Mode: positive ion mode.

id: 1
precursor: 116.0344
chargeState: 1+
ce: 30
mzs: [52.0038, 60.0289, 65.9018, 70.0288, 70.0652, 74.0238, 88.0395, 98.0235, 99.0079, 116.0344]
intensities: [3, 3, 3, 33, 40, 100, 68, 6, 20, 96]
ann: [null, null, null, "C3H4NO+ (loss of CH2O2)", null, "C2H4NO2+ (loss of C2H2O)", "C3H6NO2+ (loss of CO)", "C4H4NO2+ (loss of H2O)", "C4H3O3+ (loss of NH3)", "C4H6NO3+ precursor"]
Assignment: Composition C4H6NO3+; not identified further. Estimated probability 1.00. Retention time: 519 s.
Chance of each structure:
Aspartic acid, NC(CC(=O)O)C(=O)O as [M+H-H2O]+, p=30%
3-aminooxolane-2,5-dione, NC1CC(=O)OC1=O as [M+H]+, p=8%
none of these, p=62%

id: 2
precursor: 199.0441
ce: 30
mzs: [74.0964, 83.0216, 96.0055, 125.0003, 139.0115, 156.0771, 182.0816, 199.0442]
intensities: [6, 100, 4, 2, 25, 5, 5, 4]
ann: [null, null, "C2H3NNaO2+", null, "C3H4N2NaO3+ (loss of CH4N2O)", null, null, "C4H8N4NaO4+ precursor"]
Assignment: Likely Allantoic acid, NC(=O)NC(NC(N)=O)C(=O)O (C4H8N4O4, [M+Na]+). Estimated probability 0.86. Retention time: 519 s.
Chance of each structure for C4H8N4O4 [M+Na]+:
Allantoic acid, NC(=O)NC(NC(N)=O)C(=O)O, p=86%
none of these, p=14%

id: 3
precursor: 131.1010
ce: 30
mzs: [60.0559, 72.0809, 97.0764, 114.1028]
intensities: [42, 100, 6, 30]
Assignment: No formula scored well. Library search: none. The spectrum may be mixed. Retention time: 533 s.

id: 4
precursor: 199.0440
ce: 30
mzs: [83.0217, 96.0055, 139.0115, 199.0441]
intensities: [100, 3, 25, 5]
ann: [null, null, "C3H4N2NaO3+ (loss of CH4N2O)", "C4H8N4NaO4+ precursor"]
Assignment: Likely Allantoic acid, NC(=O)NC(NC(N)=O)C(=O)O (C4H8N4O4, [M+Na]+). Estimated probability 0.87. Retention time: 515 s.
Chance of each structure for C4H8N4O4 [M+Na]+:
Allantoic acid, NC(=O)NC(NC(N)=O)C(=O)O, p=87%
none of these, p=13%

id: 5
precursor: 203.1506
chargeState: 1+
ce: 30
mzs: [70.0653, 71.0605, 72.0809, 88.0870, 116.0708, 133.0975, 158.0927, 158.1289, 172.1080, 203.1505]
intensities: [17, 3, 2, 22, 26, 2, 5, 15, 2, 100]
ann: ["C4H8N+", "C3H7N2+", "C4H10N+", "C3H10N3+", "C5H10NO2+ (loss of C3H9N3)", "C5H13N2O2+ (loss of C3H6N2)", "C6H12N3O2+ (loss of C2H7N)", "C7H16N3O+ (loss of CH3NO)", "C7H14N3O2+ (loss of CH5N)", "C8H19N4O2+ precursor"]
Assignment: [M+H]+ of C8H18N4O2; best candidate, uncertain: Symmetric dimethylarginine, CN=C(NC)NCCCC(N)C(=O)O. Estimated probability 0.53. Retention time: 534 s.
Chance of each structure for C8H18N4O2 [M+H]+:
Symmetric dimethylarginine, CN=C(NC)NCCCC(N)C(=O)O, p=53%
N,N-dimethylarginine, [H]N=C(NCCCC(N)C(=O)O)N(C)C, p=12%
none of these, p=35%

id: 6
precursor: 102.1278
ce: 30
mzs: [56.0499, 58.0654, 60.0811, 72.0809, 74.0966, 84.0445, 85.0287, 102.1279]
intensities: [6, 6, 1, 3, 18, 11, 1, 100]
ann: [null, "C3H8N+ (loss of C3H8)", "C3H10N+ (loss of C3H6)", "C4H10N+ (loss of C2H6)", "C4H12N+ (loss of C2H4)", null, null, "C6H16N+ precursor"]
Assignment: Likely Triethylamine, CCN(CC)CC (C6H15N, [M+H]+). Estimated probability 0.78. Retention time: 532 s.
Chance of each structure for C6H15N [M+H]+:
Triethylamine, CCN(CC)CC, p=78%
none of these, p=22%

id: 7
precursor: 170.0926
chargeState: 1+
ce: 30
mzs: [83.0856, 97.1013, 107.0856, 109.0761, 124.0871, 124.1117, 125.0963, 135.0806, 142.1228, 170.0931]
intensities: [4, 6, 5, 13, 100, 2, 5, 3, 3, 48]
ann: [null, null, null, "C6H9N2+ (loss of CH3NO2)", "C6H10N3+ (loss of CH2O2)", null, null, null, null, "C7H12N3O2+ precursor"]
Assignment: Likely 1-Methyl-L-histidine, Cn1cnc(CC(N)C(=O)O)c1 (C7H11N3O2, [M+H]+). Estimated probability 0.77. Retention time: 536 s.
Chance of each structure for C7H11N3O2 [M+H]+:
1-Methyl-L-histidine, Cn1cnc(CC(N)C(=O)O)c1, p=77%
3-methylhistidine, Cn1cncc1CC(N)C(=O)O, p=4%
none of these, p=19%

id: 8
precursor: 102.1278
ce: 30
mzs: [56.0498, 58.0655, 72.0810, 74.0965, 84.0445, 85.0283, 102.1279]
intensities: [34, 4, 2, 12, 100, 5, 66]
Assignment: Composition C6H16N+; not identified further. The spectrum may be mixed. Retention time: 524 s.

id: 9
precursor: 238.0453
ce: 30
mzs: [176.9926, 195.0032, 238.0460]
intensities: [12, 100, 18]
ann: ["C3H7NaO5P+ (loss of C2H7NO)", "C3H9NaO6P+ (loss of C2H5N)", "C5H14NNaO6P+ precursor"]
Assignment: [M+Na]+ of C5H14NO6P; probably glycerol-3-phosphoethanolamine, NCCOP(=O)(O)OCC(O)CO or a near isomer. Estimated probability 0.72. Retention time: 528 s.
Chance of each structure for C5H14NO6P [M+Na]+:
glycerol-3-phosphoethanolamine, NCCOP(=O)(O)OCC(O)CO, p=23%
none of these, p=77%

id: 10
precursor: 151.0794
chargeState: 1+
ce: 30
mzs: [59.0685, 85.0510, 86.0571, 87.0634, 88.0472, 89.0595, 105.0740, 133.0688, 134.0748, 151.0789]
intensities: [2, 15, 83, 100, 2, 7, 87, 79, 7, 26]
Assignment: Neutral losses: H2O to 133.0688, CH2O2 to 105.0740, CH2O2 + H2O to 87.0634. Fragments with one fitting formula: 89.0595 C4H9O2+. No formula scored well. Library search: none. Retention time: 526 s.

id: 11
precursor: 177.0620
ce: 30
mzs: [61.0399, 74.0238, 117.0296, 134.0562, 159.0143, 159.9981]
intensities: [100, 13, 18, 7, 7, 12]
ann: [null, "C2H4NO2+", "C3H5N2O3+ (loss of CH4N2O)", "C3H8N3O3+ (loss of HNCO)", null, null]
Assignment: Likely Allantoic acid, NC(=O)NC(NC(N)=O)C(=O)O (C4H8N4O4, [M+H]+). Estimated probability 0.90. Retention time: 515 s.
Chance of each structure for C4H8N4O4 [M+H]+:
Allantoic acid, NC(=O)NC(NC(N)=O)C(=O)O, p=90%
none of these, p=10%

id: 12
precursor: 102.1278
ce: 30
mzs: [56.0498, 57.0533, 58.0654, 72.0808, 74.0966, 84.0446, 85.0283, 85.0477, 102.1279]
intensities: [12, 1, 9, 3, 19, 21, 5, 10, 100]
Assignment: Composition C6H16N+; not identified further. Retention time: 511 s.

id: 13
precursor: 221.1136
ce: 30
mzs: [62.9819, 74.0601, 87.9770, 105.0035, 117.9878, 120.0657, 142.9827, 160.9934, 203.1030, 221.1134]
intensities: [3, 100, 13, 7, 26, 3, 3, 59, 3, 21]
ann: [null, "C3H8NO+", null, null, null, null, null, null, null, "C8H17N2O5+ precursor"]
Assignment: Tentative composition C8H17N2O5+. This spectrum alone may not be enough to confirm it. Estimated probability 0.81. Retention time: 514 s.
Chance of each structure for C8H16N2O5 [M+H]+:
threonyl-threonine, CC(O)C(N)C(=O)NC(C(=O)O)C(C)O, p=46%
none of these, p=54%

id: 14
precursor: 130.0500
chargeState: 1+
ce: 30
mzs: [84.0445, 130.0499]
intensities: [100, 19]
ann: ["C4H6NO+ (loss of CH2O2)", "C5H8NO3+ precursor"]
Assignment: C5H8NO3+; most likely C5H7NO3 as [M+H]+. No structure assigned. Estimated probability 0.78. Retention time: 523 s.
Chance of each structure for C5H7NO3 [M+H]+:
Pyroglutamic acid, O=C1CCC(C(=O)O)N1, p=26%
none of these, p=74%

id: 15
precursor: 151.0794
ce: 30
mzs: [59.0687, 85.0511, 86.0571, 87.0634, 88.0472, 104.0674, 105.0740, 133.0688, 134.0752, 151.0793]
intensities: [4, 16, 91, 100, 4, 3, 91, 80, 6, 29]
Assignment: Neutral losses: H2O to 133.0688, CH2O2 to 105.0740, CH2O2 + H2O to 87.0634. No formula scored well. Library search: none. Retention time: 518 s.

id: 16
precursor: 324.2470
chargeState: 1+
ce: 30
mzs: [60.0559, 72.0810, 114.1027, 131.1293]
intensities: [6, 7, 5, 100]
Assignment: Fragments with one fitting formula: 131.1293 C5H15N4+, 114.1027 C5H12N3+, 72.0810 C4H10N+. No formula scored well. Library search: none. Retention time: 532 s.

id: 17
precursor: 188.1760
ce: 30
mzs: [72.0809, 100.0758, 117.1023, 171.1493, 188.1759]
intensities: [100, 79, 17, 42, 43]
ann: ["C4H10N+", "C5H10NO+ (loss of C4H12N2)", "C5H13N2O+ (loss of C4H9N)", "C9H19N2O+ (loss of NH3)", "C9H22N3O+ precursor"]
Assignment: [M+H]+ of C9H21N3O; best candidate, uncertain: N1-Acetylspermidine, CC(=O)NCCCNCCCCN. Likely class: Carboximidic acids and derivatives. Estimated probability 0.52. Retention time: 523 s.
Chance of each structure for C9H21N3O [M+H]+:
N1-Acetylspermidine, CC(=O)NCCCNCCCCN, p=52%
N8-Acetylspermidine, CC(=O)NCCCCNCCCN, p=6%
none of these, p=42%

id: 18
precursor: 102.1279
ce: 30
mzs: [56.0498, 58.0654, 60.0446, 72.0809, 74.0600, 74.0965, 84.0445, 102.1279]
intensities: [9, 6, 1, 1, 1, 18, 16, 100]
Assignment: Likely Triethylamine, CCN(CC)CC (C6H15N, [M+H]+). Retention time: 536 s.

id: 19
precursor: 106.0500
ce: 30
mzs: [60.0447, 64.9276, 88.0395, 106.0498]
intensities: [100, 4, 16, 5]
ann: ["C2H6NO+ (loss of CH2O2)", null, "C3H6NO2+ (loss of H2O)", "C3H8NO3+ precursor"]
Assignment: [M+H]+ of C3H7NO3; best candidate, uncertain: SERINE, NC(CO)C(=O)O. Estimated probability 0.62. Retention time: 518 s.
Chance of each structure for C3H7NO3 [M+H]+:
SERINE, NC(CO)C(=O)O, p=62%
none of these, p=38%

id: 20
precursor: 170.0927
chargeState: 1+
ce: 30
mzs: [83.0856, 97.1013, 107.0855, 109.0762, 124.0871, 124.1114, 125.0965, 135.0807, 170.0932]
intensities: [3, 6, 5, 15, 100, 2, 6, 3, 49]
ann: [null, null, null, "C6H9N2+ (loss of CH3NO2)", "C6H10N3+ (loss of CH2O2)", null, null, null, "C7H12N3O2+ precursor"]
Assignment: Likely 1-Methyl-L-histidine, Cn1cnc(CC(N)C(=O)O)c1 (C7H11N3O2, [M+H]+). Estimated probability 0.77. Retention time: 533 s.
Chance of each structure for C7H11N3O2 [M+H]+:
1-Methyl-L-histidine, Cn1cnc(CC(N)C(=O)O)c1, p=77%
3-methylhistidine, Cn1cncc1CC(N)C(=O)O, p=4%
none of these, p=19%

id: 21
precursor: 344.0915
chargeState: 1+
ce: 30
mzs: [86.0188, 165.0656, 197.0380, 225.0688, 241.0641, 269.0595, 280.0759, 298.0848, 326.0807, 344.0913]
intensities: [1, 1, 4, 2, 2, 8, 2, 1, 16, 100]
ann: [null, "C8H9N2O2+", "C8H9N2O2S+", "C10H13N2O2S+", "C10H13N2O3S+", "C11H13N2O4S+ (loss of C2H5NO2)", "C12H14N3O3S+ (loss of CH2O2 + H2O)", null, "C13H16N3O5S+ (loss of H2O)", "C13H18N3O6S+ precursor"]
Assignment: Tentative composition C13H18N3O6S+. This scan alone may not settle the call. Estimated probability 0.71. Retention time: 514 s.

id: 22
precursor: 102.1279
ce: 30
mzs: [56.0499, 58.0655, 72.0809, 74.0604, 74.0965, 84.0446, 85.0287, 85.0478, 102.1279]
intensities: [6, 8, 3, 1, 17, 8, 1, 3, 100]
ann: [null, "C3H8N+ (loss of C3H8)", "C4H10N+ (loss of C2H6)", null, "C4H12N+ (loss of C2H4)", null, null, null, "C6H16N+ precursor"]
Assignment: Likely Triethylamine, CCN(CC)CC (C6H15N, [M+H]+). Estimated probability 0.78. Retention time: 516 s.
Chance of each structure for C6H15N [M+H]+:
Triethylamine, CCN(CC)CC, p=78%
none of these, p=22%

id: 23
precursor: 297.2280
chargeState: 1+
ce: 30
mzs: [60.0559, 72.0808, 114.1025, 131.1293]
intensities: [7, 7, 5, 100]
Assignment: Fragments with one fitting formula: 131.1293 C5H15N4+, 72.0808 C4H10N+. Candidate ion formulas, none certain: C15H29N4O2+ (score 0.10, explains 89%). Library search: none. Retention time: 533 s.

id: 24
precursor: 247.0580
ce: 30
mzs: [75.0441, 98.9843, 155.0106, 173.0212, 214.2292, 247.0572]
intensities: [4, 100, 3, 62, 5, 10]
ann: [null, "H4O4P+", null, "C3H10O6P+ (loss of C3H6O2)", null, "C6H16O8P+ precursor"]
Assignment: Likely glycero-3-phospho-(1'-glycerol), O=P(O)(OCC(O)CO)OCC(O)CO (C6H15O8P, [M+H]+). Estimated probability 0.72. Retention time: 514 s.
Chance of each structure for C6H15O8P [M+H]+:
glycero-3-phospho-(1'-glycerol), O=P(O)(OCC(O)CO)OCC(O)CO, p=72%
O=P(O)(OCC(O)CO)OC(CO)CO, p=4%
none of these, p=24%

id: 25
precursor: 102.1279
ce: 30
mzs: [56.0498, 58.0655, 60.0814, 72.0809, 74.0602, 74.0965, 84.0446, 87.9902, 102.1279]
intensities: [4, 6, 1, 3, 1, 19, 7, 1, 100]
ann: [null, "C3H8N+ (loss of C3H8)", "C3H10N+ (loss of C3H6)", "C4H10N+ (loss of C2H6)", null, "C4H12N+ (loss of C2H4)", null, null, "C6H16N+ precursor"]
Assignment: [M+H]+ of C6H15N; a weak lead is Triethylamine, CCN(CC)CC or something close to it. Estimated probability 0.50. Retention time: 539 s.
Chance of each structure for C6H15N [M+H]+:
Triethylamine, CCN(CC)CC, p=45%
none of these, p=55%

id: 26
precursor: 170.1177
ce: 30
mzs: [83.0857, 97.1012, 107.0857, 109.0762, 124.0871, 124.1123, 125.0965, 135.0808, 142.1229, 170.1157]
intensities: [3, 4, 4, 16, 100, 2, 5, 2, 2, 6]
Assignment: Tentative composition C9H16NO2+. The spectrum may be mixed. Retention time: 533 s.

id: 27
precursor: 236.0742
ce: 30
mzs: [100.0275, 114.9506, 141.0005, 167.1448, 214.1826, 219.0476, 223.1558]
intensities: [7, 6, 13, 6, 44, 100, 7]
ann: [null, null, "C6H5O2S+ (loss of C6H9N)", null, null, "C12H11O2S+ (loss of NH3)", null]
Assignment: Tentative composition C12H14NO2S+. Estimated probability 0.79. Retention time: 525 s.

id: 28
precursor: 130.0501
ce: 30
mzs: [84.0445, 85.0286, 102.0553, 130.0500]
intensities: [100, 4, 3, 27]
ann: ["C4H6NO+ (loss of CH2O2)", null, null, "C5H8NO3+ precursor"]
Assignment: Composition C5H8NO3+; not identified further. Estimated probability 1.00. Retention time: 537 s.
Chance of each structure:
glutamic acid, NC(CCC(=O)O)C(=O)O as [M+H-H2O]+, p=30%
2-methylidene-1,3-oxazolidine-4-carboxylic acid, C=C1NC(C(=O)O)CO1 as [M+H]+, p=6%
Pyroglutamic acid, O=C1CCC(C(=O)O)N1 as [M+H]+, p=5%
none of these, p=59%

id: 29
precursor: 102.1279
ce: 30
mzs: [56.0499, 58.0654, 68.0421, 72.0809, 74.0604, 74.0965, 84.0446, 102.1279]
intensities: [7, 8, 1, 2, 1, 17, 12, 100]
ann: [null, "C3H8N+ (loss of C3H8)", null, "C4H10N+ (loss of C2H6)", null, "C4H12N+ (loss of C2H4)", null, "C6H16N+ precursor"]
Assignment: Likely Triethylamine, CCN(CC)CC (C6H15N, [M+H]+). Likely class: Organonitrogen compounds. Estimated probability 0.78. Retention time: 529 s.
Chance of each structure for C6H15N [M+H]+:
Triethylamine, CCN(CC)CC, p=78%
none of these, p=22%

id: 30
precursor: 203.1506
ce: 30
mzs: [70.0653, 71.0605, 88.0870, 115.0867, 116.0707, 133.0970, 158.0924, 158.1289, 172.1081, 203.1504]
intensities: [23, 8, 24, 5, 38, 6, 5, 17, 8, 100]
ann: ["C4H8N+", "C3H7N2+", "C3H10N3+", "C5H11N2O+ (loss of C3H8N2O)", "C5H10NO2+ (loss of C3H9N3)", "C5H13N2O2+ (loss of C3H6N2)", "C6H12N3O2+ (loss of C2H7N)", "C7H16N3O+ (loss of CH3NO)", "C7H14N3O2+ (loss of CH5N)", "C8H19N4O2+ precursor"]
Assignment: [M+H]+ of C8H18N4O2; best candidate, uncertain: Symmetric dimethylarginine, CN=C(NC)NCCCC(N)C(=O)O. Likely class: Carboxylic acids and derivatives. Estimated probability 0.53. Retention time: 531 s.
Chance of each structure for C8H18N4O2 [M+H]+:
Symmetric dimethylarginine, CN=C(NC)NCCCC(N)C(=O)O, p=53%
N,N-dimethylarginine, [H]N=C(NCCCC(N)C(=O)O)N(C)C, p=12%
none of these, p=35%

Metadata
Organism: Arabidopsis thaliana
Instrument: Thermo Q Exactive HF hybrid Orbitrap
Method: HILIC amide, positive mode
Material: plant tissue
Dataset: Arabidopsis Nit1 knockout metabolomics
Accession: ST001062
